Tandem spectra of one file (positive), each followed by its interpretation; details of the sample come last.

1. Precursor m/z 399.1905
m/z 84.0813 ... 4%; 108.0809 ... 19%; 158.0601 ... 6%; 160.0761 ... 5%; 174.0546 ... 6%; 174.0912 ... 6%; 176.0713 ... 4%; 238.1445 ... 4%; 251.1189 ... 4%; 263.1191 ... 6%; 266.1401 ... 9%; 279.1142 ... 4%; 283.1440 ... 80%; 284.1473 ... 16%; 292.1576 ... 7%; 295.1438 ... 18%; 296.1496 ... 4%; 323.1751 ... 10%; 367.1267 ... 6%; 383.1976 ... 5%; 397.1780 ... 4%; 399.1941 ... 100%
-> Likely formula C22H26N2O5 ([M+H]+, ion C22H27N2O5+). Retention time: 841 s.
Candidates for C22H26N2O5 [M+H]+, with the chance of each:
  0.38 CCCCCc1ccc(-c2cc3cn(C4CC(O)C(CO)O4)c(=O)nc3o2)cc1
  0.06 O=c1nc2oc(CCCCCc3ccccc3)cc2cn1C1CC(O)C(CO)O1
  0.05 CC(C)(C)Cc1ccc(-c2cc3cn(C4CC(O)C(CO)O4)c(=O)nc3o2)cc1
  0.04 CC(C)CCc1ccc(-c2cc3cn(C4CC(O)C(CO)O4)c(=O)nc3o2)cc1
  0.47 none of these
Fragment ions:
  84.0813 = C5H10N+
  108.0809 = C7H10N+
  158.0601 = C10H8NO+
  160.0761 = C10H10NO+
  174.0546 = C10H8NO2+
  174.0912 = C11H12NO+
  176.0713 = C10H10NO2+
  238.1445 = C13H20NO3+
  251.1189 = C16H15N2O+
  263.1191 = C17H15N2O+
  266.1401 = C14H20NO4+
  279.1142 = C17H15N2O2+
  283.1440 = C17H19N2O2+
  295.1438 = C18H19N2O2+
  323.1751 = C20H23N2O2+
  399.1941 = C22H27N2O5+ precursor

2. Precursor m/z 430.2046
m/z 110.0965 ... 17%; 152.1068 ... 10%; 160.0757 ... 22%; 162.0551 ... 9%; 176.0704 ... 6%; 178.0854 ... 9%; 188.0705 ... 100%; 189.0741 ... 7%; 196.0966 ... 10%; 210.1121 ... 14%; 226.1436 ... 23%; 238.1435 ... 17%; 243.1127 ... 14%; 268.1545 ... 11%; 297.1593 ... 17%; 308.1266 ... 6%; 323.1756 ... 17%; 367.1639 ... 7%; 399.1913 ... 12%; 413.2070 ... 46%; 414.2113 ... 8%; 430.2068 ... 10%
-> Likely formula C23H28N2O6 ([M+H]+, ion C23H29N2O6+). The selected precursor is its M+1 isotope peak. Retention time: 841 s.

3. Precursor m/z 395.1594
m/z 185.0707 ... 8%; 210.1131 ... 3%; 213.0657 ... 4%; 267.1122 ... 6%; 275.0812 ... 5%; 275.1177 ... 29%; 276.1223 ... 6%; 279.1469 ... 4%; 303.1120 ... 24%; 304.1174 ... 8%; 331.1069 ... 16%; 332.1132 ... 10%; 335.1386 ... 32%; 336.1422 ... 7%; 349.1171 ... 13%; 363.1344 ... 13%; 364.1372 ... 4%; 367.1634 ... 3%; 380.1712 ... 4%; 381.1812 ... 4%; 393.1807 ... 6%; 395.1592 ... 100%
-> Likely formula C22H22N2O5 ([M+H]+, ion C22H23N2O5+). Retention time: 841 s.
Fragment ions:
  185.0707 = C11H9N2O+
  210.1131 = C11H16NO3+
  213.0657 = C12H9N2O2+
  267.1122 = C16H15N2O2+
  275.0812 = C17H11N2O2+
  275.1177 = C18H15N2O+
  303.1120 = C19H15N2O2+
  331.1069 = C20H15N2O3+
  335.1386 = C20H19N2O3+
  349.1171 = C20H17N2O4+
  363.1344 = C21H19N2O4+
  367.1634 = C21H23N2O4+
  395.1592 = C22H23N2O5+ precursor

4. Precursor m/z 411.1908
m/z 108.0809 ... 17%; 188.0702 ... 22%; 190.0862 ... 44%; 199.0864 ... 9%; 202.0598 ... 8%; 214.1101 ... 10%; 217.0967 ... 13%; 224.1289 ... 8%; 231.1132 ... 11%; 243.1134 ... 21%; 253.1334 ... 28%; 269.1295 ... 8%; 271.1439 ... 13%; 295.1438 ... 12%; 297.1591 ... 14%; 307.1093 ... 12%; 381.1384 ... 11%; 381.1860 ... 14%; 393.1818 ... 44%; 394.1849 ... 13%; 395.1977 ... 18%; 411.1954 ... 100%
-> Neutral losses: H2O to 393.1818. Formula candidates: C23H27N2O5+ 0.81. If right, neutral C23H26N2O5, [M+H]+. Under C23H27N2O5+: fragments: 393.1818 C23H25N2O4+, 307.1093 C18H15N2O3+, 297.1591 C18H21N2O2+, 295.1438 C18H19N2O2+, 271.1439 C16H19N2O2+, 269.1295 C16H17N2O2+, 253.1334 C16H17N2O+, 243.1134 C14H15N2O2+, 231.1132 C13H15N2O2+, 224.1289 C12H18NO3+, 217.0967 C12H13N2O2+, 199.0864 C12H11N2O+, 190.0862 C11H12NO2+, 188.0702 C11H10NO2+, 108.0809 C7H10N+. Retention time: 841 s.

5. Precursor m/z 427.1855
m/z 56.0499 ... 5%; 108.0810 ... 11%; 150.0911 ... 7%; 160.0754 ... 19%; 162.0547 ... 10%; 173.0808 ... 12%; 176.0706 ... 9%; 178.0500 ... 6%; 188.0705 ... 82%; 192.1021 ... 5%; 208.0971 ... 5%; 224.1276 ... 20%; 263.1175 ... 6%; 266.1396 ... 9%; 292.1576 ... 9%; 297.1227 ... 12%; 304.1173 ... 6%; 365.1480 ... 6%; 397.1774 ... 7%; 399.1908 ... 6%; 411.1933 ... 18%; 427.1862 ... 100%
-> Likely formula C23H26N2O6 ([M+H]+, ion C23H27N2O6+). Retention time: 842 s.
Fragment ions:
  56.0499 = C3H6N+
  108.0810 = C7H10N+
  150.0911 = C9H12NO+
  160.0754 = C10H10NO+
  162.0547 = C9H8NO2+
  173.0808 = C8H13O4+
  176.0706 = C10H10NO2+
  178.0500 = C9H8NO3+
  188.0705 = C11H10NO2+
  192.1021 = C11H14NO2+
  208.0971 = C11H14NO3+
  224.1276 = C12H18NO3+
  263.1175 = C17H15N2O+
  266.1396 = C14H20NO4+
  292.1576 = C19H20N2O+•
  297.1227 = C17H17N2O3+
  304.1173 = C16H18NO5+
  365.1480 = C21H21N2O4+
  397.1774 = C22H25N2O5+
  399.1908 = C22H27N2O5+
  427.1862 = C23H27N2O6+ precursor

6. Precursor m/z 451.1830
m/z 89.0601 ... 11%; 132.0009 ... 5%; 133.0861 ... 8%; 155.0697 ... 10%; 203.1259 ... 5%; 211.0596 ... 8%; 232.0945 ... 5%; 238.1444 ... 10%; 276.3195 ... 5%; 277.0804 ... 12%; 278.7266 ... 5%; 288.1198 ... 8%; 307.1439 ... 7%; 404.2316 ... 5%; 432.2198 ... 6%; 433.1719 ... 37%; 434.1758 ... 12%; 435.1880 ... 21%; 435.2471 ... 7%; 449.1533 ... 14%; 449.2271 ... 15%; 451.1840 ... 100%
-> Likely formula C23H28N2O6 ([M+Na]+, ion C23H28N2NaO6+). This ion alone may not settle the call. Retention time: 842 s.
Fragment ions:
  155.0697 = C8H11O3+
  211.0596 = C10H11O5+
  232.0945 = C11H15NNaO3+
  238.1444 = C13H20NO3+
  288.1198 = C14H19NNaO4+
  307.1439 = C19H19N2O2+
  433.1719 = C23H26N2NaO5+
  451.1840 = C23H28N2NaO6+ precursor

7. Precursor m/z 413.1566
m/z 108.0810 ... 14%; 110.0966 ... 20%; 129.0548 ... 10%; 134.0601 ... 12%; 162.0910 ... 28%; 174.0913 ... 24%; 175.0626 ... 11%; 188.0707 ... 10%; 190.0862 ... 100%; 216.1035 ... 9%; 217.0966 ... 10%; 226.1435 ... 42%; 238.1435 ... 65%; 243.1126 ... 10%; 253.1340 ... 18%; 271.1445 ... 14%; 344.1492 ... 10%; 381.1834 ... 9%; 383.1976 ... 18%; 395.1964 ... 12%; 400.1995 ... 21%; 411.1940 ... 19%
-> Small ions: 110.0966 C7H12N+, 108.0810 C7H10N+. Formula candidates: C19H26KN4O4+ 0.50. Retention time: 842 s.

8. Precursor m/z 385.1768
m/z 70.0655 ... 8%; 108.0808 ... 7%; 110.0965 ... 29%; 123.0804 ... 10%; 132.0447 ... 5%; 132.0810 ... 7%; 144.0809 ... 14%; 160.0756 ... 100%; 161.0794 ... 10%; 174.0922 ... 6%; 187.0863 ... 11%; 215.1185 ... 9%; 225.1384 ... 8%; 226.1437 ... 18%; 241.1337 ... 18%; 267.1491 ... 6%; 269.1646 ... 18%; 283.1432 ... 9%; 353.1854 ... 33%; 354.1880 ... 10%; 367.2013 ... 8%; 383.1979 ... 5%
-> Small ions: 144.0809 C10H10N+, 132.0810 C9H10N+, 110.0965 C7H12N+, 108.0808 C7H10N+, 70.0655 C4H8N+. Formula candidates: C21H25N2O5+ 0.18. Retention time: 842 s.

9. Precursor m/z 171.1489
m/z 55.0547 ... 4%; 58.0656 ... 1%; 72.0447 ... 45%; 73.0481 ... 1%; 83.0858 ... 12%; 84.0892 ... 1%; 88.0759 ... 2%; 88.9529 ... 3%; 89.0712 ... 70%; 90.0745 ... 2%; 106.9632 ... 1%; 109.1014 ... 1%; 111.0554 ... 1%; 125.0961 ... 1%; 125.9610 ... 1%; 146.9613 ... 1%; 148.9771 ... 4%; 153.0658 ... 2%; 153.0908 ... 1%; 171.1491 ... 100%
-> Likely formula C9H18N2O ([M+H]+, ion C9H19N2O+). Retention time: 843 s.
Candidates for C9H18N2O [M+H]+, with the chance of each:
  0.14 3-Cyclohexyl-1,1-dimethylurea, CN(C)C(=O)NC1CCCCC1
  0.86 none of these
Fragment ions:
  55.0547 = C4H7+
  72.0447 = C3H6NO+
  83.0858 = C6H11+
  89.0712 = C3H9N2O+
  171.1491 = C9H19N2O+ precursor

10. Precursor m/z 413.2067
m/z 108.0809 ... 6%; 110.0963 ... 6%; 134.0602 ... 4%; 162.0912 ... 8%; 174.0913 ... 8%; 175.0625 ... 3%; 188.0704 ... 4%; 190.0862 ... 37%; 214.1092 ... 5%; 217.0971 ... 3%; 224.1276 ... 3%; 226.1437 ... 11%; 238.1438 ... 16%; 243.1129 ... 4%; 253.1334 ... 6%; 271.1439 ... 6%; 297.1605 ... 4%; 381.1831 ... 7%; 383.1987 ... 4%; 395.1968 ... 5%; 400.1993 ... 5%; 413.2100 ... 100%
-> Tentatively C=CC1CN2CCC3(C(=O)Nc4cccc(OC)c43)C2CC1C(=COC)C(=O)OC or a related isomer (C23H28N2O5, [M+H]+). Retention time: 843 s.
Candidates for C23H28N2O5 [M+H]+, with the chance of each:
  0.10 C=CC1CN2CCC3(C(=O)Nc4cccc(OC)c43)C2CC1C(=COC)C(=O)OC
  0.90 none of these
Fragment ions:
  108.0809 = C7H10N+
  110.0963 = C7H12N+
  134.0602 = C8H8NO+
  162.0912 = C10H12NO+
  174.0913 = C11H12NO+
  188.0704 = C11H10NO2+
  190.0862 = C11H12NO2+
  214.1092 = C13H14N2O+•
  217.0971 = C12H13N2O2+
  224.1276 = C12H18NO3+
  226.1437 = C12H20NO3+
  238.1438 = C13H20NO3+
  243.1129 = C14H15N2O2+
  253.1334 = C16H17N2O+
  271.1439 = C16H19N2O2+
  297.1605 = C18H21N2O2+
  381.1831 = C22H25N2O4+
  383.1987 = C22H27N2O4+
  395.1968 = C23H27N2O4+
  400.1993 = C22H28N2O5+•
  413.2100 = C23H29N2O5+ precursor

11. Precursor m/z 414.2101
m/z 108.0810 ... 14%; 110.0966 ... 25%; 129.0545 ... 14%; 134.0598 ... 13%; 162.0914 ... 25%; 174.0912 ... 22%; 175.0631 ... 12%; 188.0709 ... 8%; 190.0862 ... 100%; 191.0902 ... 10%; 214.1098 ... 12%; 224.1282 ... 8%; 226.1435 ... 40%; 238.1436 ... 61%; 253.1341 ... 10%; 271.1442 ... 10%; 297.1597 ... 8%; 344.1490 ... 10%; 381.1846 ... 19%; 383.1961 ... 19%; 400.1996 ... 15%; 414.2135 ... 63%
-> Tentatively C=CC1CN2CCC3(C(=O)Nc4cccc(OC)c43)C2CC1C(=COC)C(=O)OC or a related isomer (C23H28N2O5, [M+H]+). The selected precursor is its M+1 isotope peak. Retention time: 843 s.

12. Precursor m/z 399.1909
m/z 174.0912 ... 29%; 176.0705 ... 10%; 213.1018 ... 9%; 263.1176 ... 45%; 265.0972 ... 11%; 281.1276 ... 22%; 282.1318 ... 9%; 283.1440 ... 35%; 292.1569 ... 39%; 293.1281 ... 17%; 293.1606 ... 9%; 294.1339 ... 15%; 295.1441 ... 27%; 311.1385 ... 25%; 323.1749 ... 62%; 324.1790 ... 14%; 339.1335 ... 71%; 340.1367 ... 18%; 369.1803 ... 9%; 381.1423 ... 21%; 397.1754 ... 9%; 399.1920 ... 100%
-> Tentative composition C22H27N2O5+. May be an in-source fragment. Retention time: 845 s.
Fragment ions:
  174.0912 = C11H12NO+
  176.0705 = C10H10NO2+
  213.1018 = C13H13N2O+
  263.1176 = C17H15N2O+
  265.0972 = C16H13N2O2+
  281.1276 = C17H17N2O2+
  283.1440 = C17H19N2O2+
  292.1569 = C19H20N2O+•
  293.1281 = C18H17N2O2+
  294.1339 = C15H20NO5+
  295.1441 = C18H19N2O2+
  311.1385 = C18H19N2O3+
  323.1749 = C20H23N2O2+
  339.1335 = C19H19N2O4+
  369.1803 = C21H25N2O4+
  399.1920 = C22H27N2O5+ precursor

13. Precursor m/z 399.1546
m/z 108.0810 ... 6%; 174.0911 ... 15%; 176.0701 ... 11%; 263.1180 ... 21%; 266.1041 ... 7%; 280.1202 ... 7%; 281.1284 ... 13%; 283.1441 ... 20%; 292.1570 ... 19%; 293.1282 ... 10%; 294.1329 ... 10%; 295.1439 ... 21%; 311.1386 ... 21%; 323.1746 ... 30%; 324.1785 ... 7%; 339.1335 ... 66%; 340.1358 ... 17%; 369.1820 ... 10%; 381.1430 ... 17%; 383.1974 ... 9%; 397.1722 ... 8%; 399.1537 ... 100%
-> Tentative composition C21H23N2O6+. Retention time: 845 s.
Fragment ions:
  108.0810 = C7H10N+
  174.0911 = C11H12NO+
  176.0701 = C10H10NO2+
  263.1180 = C17H15N2O+
  266.1041 = C13H16NO5+
  281.1284 = C17H17N2O2+
  283.1441 = C17H19N2O2+
  292.1570 = C19H20N2O+•
  293.1282 = C18H17N2O2+
  294.1329 = C15H20NO5+
  295.1439 = C18H19N2O2+
  311.1386 = C18H19N2O3+
  339.1335 = C19H19N2O4+
  381.1430 = C21H21N2O5+
  399.1537 = C21H23N2O6+ precursor

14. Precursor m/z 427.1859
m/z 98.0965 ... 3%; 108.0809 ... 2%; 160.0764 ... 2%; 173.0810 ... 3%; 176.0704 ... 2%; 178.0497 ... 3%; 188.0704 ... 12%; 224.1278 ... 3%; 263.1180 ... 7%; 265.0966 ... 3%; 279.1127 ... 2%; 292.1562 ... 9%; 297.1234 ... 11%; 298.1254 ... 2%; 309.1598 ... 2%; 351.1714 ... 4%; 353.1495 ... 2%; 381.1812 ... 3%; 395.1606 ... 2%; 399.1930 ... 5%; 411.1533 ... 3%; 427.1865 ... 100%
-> Likely formula C23H26N2O6 ([M+H]+, ion C23H27N2O6+). Retention time: 846 s.
Fragment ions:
  98.0965 = C6H12N+
  108.0809 = C7H10N+
  160.0764 = C10H10NO+
  173.0810 = C8H13O4+
  176.0704 = C10H10NO2+
  178.0497 = C9H8NO3+
  188.0704 = C11H10NO2+
  224.1278 = C12H18NO3+
  263.1180 = C17H15N2O+
  265.0966 = C16H13N2O2+
  279.1127 = C17H15N2O2+
  292.1562 = C16H22NO4+
  297.1234 = C17H17N2O3+
  309.1598 = C19H21N2O2+
  351.1714 = C21H23N2O3+
  353.1495 = C20H21N2O4+
  381.1812 = C22H25N2O4+
  395.1606 = C22H23N2O5+
  399.1930 = C22H27N2O5+
  411.1533 = C22H23N2O6+
  427.1865 = C23H27N2O6+ precursor

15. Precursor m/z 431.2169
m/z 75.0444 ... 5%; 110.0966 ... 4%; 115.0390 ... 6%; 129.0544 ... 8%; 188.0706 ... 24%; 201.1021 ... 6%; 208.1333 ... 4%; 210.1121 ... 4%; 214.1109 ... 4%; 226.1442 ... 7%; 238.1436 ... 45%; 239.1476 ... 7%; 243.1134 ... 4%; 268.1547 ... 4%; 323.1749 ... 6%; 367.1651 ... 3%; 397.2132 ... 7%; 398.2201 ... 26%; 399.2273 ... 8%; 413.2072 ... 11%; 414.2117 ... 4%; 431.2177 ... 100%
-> Tentatively CCC1CN2CCC3(OO)C(=Nc4cccc(OC)c43)C2CC1C(=COC)C(=O)OC or a related isomer (C23H30N2O6, [M+H]+). Class: Corynanthean-type alkaloids. Retention time: 847 s.
Candidates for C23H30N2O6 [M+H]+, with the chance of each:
  0.17 CCC1CN2CCC3(OO)C(=Nc4cccc(OC)c43)C2CC1C(=COC)C(=O)OC
  0.83 none of these
Fragment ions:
  75.0444 = C3H7O2+
  110.0966 = C7H12N+
  115.0390 = C5H7O3+
  129.0544 = C6H9O3+
  188.0706 = C11H10NO2+
  201.1021 = C12H13N2O+
  208.1333 = C12H18NO2+
  210.1121 = C11H16NO3+
  226.1442 = C12H20NO3+
  238.1436 = C13H20NO3+
  243.1134 = C14H15N2O2+
  268.1547 = C14H22NO4+
  323.1749 = C20H23N2O2+
  367.1651 = C21H23N2O4+
  413.2072 = C23H29N2O5+
  431.2177 = C23H31N2O6+ precursor

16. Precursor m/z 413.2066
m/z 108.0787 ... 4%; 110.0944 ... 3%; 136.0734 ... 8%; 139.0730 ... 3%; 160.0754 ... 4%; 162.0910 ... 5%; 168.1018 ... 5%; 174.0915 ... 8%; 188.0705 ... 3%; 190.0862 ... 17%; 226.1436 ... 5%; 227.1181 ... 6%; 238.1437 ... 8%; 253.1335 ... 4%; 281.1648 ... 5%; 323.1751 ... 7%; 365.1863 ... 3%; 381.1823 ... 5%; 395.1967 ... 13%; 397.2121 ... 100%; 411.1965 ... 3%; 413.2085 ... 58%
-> Likely formula C23H28N2O5 ([M+H]+, ion C23H29N2O5+). Retention time: 847 s.

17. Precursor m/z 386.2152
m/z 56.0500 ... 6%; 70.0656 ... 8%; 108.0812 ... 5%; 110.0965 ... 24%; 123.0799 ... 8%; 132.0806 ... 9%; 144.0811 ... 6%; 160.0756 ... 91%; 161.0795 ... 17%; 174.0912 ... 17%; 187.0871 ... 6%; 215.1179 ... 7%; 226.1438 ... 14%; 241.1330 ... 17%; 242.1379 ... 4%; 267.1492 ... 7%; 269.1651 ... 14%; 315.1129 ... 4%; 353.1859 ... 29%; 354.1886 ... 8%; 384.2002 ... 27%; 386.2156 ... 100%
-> The ion is C22H29N2O4+. The selected precursor is its M+1 isotope peak. Retention time: 849 s.

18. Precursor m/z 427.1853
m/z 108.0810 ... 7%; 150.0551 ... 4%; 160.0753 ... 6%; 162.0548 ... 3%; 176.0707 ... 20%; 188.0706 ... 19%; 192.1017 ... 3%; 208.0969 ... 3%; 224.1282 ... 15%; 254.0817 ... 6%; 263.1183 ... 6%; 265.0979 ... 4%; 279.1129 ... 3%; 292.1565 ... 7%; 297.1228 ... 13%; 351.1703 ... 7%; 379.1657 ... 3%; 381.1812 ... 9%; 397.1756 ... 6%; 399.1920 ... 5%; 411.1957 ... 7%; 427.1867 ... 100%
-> Likely formula C23H26N2O6 ([M+H]+, ion C23H27N2O6+). Retention time: 850 s.
Fragment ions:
  108.0810 = C7H10N+
  150.0551 = C8H8NO2+
  160.0753 = C10H10NO+
  162.0548 = C9H8NO2+
  176.0707 = C10H10NO2+
  188.0706 = C11H10NO2+
  192.1017 = C11H14NO2+
  208.0969 = C11H14NO3+
  224.1282 = C12H18NO3+
  254.0817 = C15H12NO3+
  263.1183 = C17H15N2O+
  265.0979 = C16H13N2O2+
  279.1129 = C17H15N2O2+
  292.1565 = C19H20N2O+•
  297.1228 = C17H17N2O3+
  351.1703 = C21H23N2O3+
  379.1657 = C22H23N2O4+
  381.1812 = C22H25N2O4+
  397.1756 = C22H25N2O5+
  399.1920 = C22H27N2O5+
  427.1867 = C23H27N2O6+ precursor

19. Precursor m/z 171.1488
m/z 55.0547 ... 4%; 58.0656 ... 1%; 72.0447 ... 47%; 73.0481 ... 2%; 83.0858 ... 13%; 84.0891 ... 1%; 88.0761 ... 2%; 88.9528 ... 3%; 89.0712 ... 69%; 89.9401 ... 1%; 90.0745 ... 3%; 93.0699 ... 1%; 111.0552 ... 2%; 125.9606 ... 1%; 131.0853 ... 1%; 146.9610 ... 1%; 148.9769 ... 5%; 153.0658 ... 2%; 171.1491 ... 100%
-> Likely formula C9H18N2O ([M+H]+, ion C9H19N2O+). Retention time: 850 s.
Candidates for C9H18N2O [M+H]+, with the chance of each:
  0.14 3-Cyclohexyl-1,1-dimethylurea, CN(C)C(=O)NC1CCCCC1
  0.86 none of these
Fragment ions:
  55.0547 = C4H7+
  72.0447 = C3H6NO+
  83.0858 = C6H11+
  89.0712 = C3H9N2O+
  171.1491 = C9H19N2O+ precursor

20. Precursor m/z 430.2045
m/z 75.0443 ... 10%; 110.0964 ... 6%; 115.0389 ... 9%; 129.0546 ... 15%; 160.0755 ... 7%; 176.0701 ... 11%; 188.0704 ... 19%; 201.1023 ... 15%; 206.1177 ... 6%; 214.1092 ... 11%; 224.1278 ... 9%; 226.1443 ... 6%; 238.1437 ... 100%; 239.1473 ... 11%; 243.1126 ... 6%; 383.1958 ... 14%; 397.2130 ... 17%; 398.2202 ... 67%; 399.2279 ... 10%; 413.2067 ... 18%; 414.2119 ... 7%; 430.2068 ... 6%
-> Likely formula C23H28N2O6 ([M+H]+, ion C23H29N2O6+). The selected precursor is its M+1 isotope peak. Retention time: 851 s.

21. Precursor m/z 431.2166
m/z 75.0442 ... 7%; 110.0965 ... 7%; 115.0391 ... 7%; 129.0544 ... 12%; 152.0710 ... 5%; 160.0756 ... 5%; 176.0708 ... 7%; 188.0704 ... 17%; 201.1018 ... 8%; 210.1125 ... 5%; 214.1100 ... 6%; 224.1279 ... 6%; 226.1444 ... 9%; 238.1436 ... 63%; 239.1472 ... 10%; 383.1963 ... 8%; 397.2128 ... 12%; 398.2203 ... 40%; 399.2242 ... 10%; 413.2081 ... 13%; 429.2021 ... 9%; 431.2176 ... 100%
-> Tentatively CCC1CN2CCC3(OO)C(=Nc4cccc(OC)c43)C2CC1C(=COC)C(=O)OC or a related isomer (C23H30N2O6, [M+H]+). Class: Corynanthean-type alkaloids. Retention time: 851 s.
Candidates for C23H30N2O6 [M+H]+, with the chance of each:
  0.17 CCC1CN2CCC3(OO)C(=Nc4cccc(OC)c43)C2CC1C(=COC)C(=O)OC
  0.83 none of these
Fragment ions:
  75.0442 = C3H7O2+
  110.0965 = C7H12N+
  115.0391 = C5H7O3+
  129.0544 = C6H9O3+
  152.0710 = C8H10NO2+
  160.0756 = C10H10NO+
  176.0708 = C10H10NO2+
  188.0704 = C11H10NO2+
  201.1018 = C12H13N2O+
  210.1125 = C11H16NO3+
  224.1279 = C12H18NO3+
  226.1444 = C12H20NO3+
  238.1436 = C13H20NO3+
  383.1963 = C22H27N2O4+
  413.2081 = C23H29N2O5+
  431.2176 = C23H31N2O6+ precursor

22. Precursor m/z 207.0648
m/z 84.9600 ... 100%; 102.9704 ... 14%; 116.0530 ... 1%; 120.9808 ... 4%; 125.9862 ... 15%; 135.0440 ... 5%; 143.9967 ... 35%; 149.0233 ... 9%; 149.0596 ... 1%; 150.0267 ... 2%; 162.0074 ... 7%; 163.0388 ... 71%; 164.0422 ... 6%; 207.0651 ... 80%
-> Likely calcium adduct ion: CaC5H15N2O4+. Retention time: 851 s.

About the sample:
Species: Mitragyna speciosa
Instrument: Q Exactive Plus
Method: positive mode, Q Exactive Plus
Material: leaf
Strain: red vein
Study: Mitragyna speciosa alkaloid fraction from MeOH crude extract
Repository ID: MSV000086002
